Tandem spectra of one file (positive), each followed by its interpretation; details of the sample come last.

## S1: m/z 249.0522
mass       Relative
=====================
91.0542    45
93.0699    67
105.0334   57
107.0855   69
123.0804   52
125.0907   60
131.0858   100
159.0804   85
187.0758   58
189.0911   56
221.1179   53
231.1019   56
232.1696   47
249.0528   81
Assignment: Ion formula probably C11H14KO4+. Retention 191 s.

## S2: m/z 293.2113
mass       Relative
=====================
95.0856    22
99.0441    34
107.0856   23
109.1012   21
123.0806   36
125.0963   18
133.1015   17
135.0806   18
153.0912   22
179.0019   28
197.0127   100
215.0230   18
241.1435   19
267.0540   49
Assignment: Ion formula probably C18H29O3+. Retention 193 s.

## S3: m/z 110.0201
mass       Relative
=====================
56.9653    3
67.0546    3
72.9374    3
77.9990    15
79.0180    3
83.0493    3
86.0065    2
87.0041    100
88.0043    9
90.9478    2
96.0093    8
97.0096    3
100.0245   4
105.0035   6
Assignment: Reads as magnesium adduct ion (MgC2H4N3O+). This scan alone may not settle the call. Retention 193 s.

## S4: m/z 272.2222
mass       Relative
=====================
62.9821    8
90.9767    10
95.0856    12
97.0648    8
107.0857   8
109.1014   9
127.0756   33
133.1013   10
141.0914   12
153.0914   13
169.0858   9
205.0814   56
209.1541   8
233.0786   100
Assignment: Ion formula C15H30NO3+; adduct and structure open. This scan alone may not settle the call. Much of the strong signal is not assigned to this ion. Retention 195 s.

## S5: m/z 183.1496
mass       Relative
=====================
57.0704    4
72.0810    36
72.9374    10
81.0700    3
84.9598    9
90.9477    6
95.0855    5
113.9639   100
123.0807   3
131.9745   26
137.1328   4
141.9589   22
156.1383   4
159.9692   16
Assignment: C10H19N2O+; most likely C10H18N2O as [M+H]+. No structure assigned. Much of the strong signal is not assigned to this ion. Retention 196 s.

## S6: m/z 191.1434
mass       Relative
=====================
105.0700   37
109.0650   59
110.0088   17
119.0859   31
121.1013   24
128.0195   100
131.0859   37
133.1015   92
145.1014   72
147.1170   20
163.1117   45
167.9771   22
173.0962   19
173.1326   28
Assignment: Precursor loses H2O to 173.1326, C2H4 to 163.1117, C2H6O to 145.1014. Ion formula C13H19O+; adduct and structure open. Retention 197 s.

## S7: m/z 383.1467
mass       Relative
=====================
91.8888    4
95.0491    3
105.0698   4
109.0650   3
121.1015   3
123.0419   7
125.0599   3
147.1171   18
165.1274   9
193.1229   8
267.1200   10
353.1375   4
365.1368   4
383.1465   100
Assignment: Precursor loses H2O to 365.1368, CH2O to 353.1375. Ion formula probably C20H24NaO6+. Retention 197 s.
Structure candidates for C20H24O6 [M+Na]+, most likely first: Triptolide, CC(C)C12OC1C1OC13C1(C)CCC4=C(COC4=O)C1CC1OC13C2O, p=0.35; something else, p=0.65

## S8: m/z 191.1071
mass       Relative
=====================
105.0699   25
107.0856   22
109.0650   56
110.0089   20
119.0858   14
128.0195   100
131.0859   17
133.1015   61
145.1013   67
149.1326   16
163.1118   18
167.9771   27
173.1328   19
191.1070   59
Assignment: Precursor loses CO to 163.1118, CH2O2 to 145.1013, C2H4O2 to 131.0859. Ion formula C12H15O2+; adduct and structure open. Possibly formed in the source. Retention 197 s.
